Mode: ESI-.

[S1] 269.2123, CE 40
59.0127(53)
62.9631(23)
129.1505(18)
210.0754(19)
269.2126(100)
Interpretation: Ion formula probably C16H29O3-. Observed at 609 s.

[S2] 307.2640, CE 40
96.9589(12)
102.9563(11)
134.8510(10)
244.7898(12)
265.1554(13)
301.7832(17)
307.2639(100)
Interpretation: Ion formula probably C20H35O2-. Observed at 614 s.

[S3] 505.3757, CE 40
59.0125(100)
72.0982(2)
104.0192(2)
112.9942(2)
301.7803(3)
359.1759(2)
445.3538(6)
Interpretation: Candidate ion formulas, none certain: C28H49N4O4- (63% of fragment height). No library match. Observed at 669 s.

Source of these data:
Mass spectrometer: Thermo Q Exactive HF hybrid Orbitrap
Run type: blank
Project: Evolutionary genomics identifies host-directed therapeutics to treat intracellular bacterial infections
